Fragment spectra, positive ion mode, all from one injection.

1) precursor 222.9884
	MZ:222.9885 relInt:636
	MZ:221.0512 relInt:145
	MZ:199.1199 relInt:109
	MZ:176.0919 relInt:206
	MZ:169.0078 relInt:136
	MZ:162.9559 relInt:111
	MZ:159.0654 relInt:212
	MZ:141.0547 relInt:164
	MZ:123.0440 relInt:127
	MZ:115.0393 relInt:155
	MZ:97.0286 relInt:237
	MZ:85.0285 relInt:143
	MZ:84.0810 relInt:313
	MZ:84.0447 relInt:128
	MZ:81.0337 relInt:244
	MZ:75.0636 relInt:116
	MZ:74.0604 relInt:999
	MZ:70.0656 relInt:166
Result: Formula: undetermined. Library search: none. Retention time: 65 s.

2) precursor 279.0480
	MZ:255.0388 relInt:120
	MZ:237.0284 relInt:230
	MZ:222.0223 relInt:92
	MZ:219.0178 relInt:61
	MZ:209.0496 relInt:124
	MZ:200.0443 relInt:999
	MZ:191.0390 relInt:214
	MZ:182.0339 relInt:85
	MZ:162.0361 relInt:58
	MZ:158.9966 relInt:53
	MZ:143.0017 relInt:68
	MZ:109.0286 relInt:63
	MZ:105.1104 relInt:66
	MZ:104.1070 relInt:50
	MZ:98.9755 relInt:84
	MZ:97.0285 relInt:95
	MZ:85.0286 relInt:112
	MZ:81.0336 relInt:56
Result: Best ion formula, uncertain: C11H12NaO7+. This ion alone may not settle the call. Estimated probability 0.53. Retention time: 66 s.
Fragment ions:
  81.0336 C5H5O+
  85.0286 C4H5O2+
  97.0285 C5H5O2+
  109.0286 C6H5O2+
  200.0443 C10H9NaO3+•

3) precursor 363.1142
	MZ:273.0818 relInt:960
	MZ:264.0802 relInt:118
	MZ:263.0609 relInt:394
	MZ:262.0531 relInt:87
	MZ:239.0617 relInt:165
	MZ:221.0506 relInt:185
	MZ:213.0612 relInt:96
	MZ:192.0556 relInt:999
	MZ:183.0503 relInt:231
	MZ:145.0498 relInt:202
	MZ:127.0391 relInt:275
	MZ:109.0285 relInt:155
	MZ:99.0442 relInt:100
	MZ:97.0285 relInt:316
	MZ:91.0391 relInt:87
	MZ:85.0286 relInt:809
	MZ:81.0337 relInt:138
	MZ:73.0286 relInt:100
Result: Neutral losses: C6H12O6 to 183.0503. Low-mass fragments fit 145.0498 C6H9O4+, 127.0391 C6H7O3+, 109.0285 C6H5O2+, 99.0442 C5H7O2+, 97.0285 C5H5O2+, 91.0391 C3H7O3+, 85.0286 C4H5O2+, 81.0337 C5H5O+, 73.0286 C3H5O2+. Formula: undetermined. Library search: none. Retention time: 66 s.

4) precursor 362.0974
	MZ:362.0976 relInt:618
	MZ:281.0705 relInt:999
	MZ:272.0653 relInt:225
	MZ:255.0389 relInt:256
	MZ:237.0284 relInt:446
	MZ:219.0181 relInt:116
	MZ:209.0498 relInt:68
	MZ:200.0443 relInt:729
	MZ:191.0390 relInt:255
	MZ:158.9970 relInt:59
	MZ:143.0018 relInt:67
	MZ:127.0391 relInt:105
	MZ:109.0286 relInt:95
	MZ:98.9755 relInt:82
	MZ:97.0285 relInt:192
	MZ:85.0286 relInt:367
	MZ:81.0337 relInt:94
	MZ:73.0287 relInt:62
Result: Neutral losses: C6H10O5 to 200.0443. Low-mass fragments fit 127.0391 C6H7O3+, 109.0286 C6H5O2+, 97.0285 C5H5O2+, 85.0286 C4H5O2+, 81.0337 C5H5O+, 73.0287 C3H5O2+. Formula: undetermined. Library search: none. Retention time: 66 s.

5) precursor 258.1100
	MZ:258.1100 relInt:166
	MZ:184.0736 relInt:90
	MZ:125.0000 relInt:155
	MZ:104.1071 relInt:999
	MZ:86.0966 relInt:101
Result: Ranked ion formulas (unconfirmed): C8H21NO6P+ 0.71; C10H21KNO4+ 0.10; C13H17NNaO3+ 0.08. If C8H21NO6P+: main product ions: 184.0736 C5H15NO4P+, 125.0000 C2H6O4P+, 104.1071 C5H14NO+, 86.0966 C5H12N+. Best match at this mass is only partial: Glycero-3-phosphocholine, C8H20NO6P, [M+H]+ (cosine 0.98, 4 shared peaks). Retention time: 67 s.

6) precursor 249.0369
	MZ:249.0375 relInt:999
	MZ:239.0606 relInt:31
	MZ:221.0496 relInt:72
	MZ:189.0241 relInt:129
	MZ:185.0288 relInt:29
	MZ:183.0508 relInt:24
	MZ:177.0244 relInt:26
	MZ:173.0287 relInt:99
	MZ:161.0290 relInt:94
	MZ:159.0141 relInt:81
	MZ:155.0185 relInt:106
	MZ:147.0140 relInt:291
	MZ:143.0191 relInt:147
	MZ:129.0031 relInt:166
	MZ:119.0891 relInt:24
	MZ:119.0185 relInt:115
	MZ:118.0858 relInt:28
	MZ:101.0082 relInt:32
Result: Formula: undetermined. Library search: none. Retention time: 68 s.

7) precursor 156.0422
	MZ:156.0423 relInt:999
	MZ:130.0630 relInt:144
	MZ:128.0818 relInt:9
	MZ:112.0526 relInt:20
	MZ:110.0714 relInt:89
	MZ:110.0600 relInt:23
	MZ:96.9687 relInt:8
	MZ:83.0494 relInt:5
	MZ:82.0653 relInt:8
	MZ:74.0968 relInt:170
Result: Best ion formula, uncertain: C5H11KNO2+. This ion alone may not settle the call. Retention time: 68 s.

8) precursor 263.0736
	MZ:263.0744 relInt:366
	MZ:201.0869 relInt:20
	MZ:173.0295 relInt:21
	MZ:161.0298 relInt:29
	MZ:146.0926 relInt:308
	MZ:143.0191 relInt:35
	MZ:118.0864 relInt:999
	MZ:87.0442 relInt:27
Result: Formula: undetermined. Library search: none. Retention time: 68 s.

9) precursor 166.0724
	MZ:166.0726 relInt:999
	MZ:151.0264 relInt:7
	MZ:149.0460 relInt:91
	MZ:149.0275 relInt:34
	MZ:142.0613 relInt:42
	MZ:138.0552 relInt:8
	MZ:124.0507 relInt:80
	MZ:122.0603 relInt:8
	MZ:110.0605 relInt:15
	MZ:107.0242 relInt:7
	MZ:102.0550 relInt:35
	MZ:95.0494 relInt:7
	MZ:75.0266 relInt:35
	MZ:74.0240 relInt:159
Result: Ion C6H8N5O+, likely [M+H]+ of C6H7N5O; structure open. Retention time: 69 s.

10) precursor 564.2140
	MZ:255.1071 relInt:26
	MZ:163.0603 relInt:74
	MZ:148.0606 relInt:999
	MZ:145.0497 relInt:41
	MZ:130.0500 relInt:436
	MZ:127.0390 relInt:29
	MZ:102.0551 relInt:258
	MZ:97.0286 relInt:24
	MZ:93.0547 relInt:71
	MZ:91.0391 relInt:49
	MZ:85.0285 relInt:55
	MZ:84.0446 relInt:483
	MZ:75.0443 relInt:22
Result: Low-mass fragments fit 163.0603 C6H11O5+, 148.0606 C5H10NO4+, 130.0500 C5H8NO3+, 102.0551 C4H8NO2+, 93.0547 C3H9O3+, 85.0285 C4H5O2+, 84.0446 C4H6NO+. Often a marker: 84.0446 (glutamate or glutamine fragment); isomers are possible. Formula: undetermined. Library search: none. Retention time: 70 s.

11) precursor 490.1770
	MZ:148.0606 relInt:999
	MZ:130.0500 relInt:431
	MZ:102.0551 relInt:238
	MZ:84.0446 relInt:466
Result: Probably not a sample metabolite as such: magnesium adduct ion, MgC17H30N4O11+. Estimated probability 0.56. Retention time: 70 s.

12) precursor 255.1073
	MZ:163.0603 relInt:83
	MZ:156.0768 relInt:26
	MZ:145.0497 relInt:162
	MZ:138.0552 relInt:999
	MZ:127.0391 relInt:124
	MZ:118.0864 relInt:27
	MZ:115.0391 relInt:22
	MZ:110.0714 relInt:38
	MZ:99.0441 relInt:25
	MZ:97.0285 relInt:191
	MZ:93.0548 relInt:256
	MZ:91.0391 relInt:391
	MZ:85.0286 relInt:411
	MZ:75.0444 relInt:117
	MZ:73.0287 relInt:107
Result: Ion formula C9H19O8+; adduct and structure open. Estimated probability 1.00. Retention time: 70 s.
Fragment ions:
  73.0287 C3H5O2+
  75.0444 C3H7O2+
  85.0286 C4H5O2+
  91.0391 C3H7O3+
  93.0548 C3H9O3+
  97.0285 C5H5O2+
  127.0391 C6H7O3+
  145.0497 C6H9O4+
  163.0603 C6H11O5+ (loss of C3H8O3)

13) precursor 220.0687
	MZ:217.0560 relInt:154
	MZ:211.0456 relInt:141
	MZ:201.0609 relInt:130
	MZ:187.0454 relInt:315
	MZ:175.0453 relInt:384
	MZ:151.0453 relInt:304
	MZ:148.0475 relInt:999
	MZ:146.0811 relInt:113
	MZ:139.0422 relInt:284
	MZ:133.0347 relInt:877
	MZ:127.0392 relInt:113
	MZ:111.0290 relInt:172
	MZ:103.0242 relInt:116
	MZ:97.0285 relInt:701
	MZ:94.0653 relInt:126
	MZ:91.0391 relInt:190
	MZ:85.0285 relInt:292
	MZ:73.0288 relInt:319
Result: [M+Na]+ of C8H11N3O3; best candidate, uncertain: N-Acetylhistidine, CC(=O)NC(Cc1cnc[nH]1)C(=O)O. This ion alone may not settle the call. Estimated probability 0.56. Retention time: 70 s.
Fragment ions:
  73.0288 C3H5O2+
  85.0285 C4H5O2+
  91.0391 C3H7O3+
  94.0653 C6H8N+
  97.0285 C5H5O2+
  127.0392 C6H7O3+ (loss of C2H4N3Na)
  148.0475 C5H7N3NaO+ (loss of C3H4O2)

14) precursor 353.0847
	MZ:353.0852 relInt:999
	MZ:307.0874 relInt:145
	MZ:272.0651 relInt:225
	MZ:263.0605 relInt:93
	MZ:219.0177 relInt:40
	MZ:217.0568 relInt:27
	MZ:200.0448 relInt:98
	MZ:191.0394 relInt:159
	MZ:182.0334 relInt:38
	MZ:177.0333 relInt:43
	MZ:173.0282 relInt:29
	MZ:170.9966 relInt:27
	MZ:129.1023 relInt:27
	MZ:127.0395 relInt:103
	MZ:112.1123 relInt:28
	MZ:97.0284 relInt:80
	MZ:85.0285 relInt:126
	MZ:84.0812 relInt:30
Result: Low-mass fragments fit 129.1023 C6H13N2O+, 127.0395 C6H7O3+, 112.1123 C7H14N+, 97.0284 C5H5O2+, 85.0285 C4H5O2+, 84.0812 C5H10N+. Formula: undetermined. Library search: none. Retention time: 72 s.

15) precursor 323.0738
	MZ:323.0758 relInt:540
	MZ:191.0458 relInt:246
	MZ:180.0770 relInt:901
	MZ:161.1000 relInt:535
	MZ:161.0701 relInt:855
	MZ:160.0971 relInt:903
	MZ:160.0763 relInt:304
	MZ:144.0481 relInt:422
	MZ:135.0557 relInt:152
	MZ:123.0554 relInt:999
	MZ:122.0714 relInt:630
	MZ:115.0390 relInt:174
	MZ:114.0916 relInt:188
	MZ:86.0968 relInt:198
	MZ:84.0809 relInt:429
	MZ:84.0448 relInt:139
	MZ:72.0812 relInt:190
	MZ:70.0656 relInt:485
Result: Low-mass fragments fit 160.0971 C7H14NO3+, 123.0554 C6H7N2O+, 122.0714 C6H8N3+, 115.0390 C5H7O3+, 114.0916 C6H12NO+, 86.0968 C5H12N+, 84.0809 C5H10N+, 84.0448 C4H6NO+, 72.0812 C4H10N+, 70.0656 C4H8N+. Often a marker: 86.0968 (leucine or isoleucine immonium), 84.0809 (lysine or pipecolate immonium), 70.0656 (proline immonium); isomers are possible. Formula: undetermined. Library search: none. Retention time: 72 s.

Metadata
Sample origin: Solanum lycopersicum
Instrument: Q Exactive
Preparation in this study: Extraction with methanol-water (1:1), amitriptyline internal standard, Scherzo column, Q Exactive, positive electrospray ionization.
Extract: methanol-water (1:1)
Method: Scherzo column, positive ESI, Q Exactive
Material: Seedling
Time: 2 days post planting
Dataset: Tomato Endophyte Positive Mode
Repository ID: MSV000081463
